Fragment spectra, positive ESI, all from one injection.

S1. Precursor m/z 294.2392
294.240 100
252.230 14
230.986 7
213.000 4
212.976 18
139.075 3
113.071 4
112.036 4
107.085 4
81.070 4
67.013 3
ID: Ion formula C16H33NNaO2+; adduct and structure open. Another ion of the same compound would help confirm this. RT 341 s.

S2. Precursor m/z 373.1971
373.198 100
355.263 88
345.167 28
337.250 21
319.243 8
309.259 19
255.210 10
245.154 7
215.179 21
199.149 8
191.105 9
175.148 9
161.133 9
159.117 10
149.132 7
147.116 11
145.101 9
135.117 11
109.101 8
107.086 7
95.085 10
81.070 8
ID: Ion formula C20H30NaO5+; adduct and structure open. Another ion of the same compound would help confirm this. RT 346 s.

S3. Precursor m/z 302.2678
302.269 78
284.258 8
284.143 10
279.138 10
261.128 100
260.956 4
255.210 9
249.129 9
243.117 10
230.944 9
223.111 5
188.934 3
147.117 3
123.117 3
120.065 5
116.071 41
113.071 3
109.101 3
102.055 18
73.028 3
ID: Ion formula C17H36NO3+; adduct and structure open. RT 344 s.

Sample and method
Organism: Mandrillus sphinx
Instrument: Q Exactive
Preparation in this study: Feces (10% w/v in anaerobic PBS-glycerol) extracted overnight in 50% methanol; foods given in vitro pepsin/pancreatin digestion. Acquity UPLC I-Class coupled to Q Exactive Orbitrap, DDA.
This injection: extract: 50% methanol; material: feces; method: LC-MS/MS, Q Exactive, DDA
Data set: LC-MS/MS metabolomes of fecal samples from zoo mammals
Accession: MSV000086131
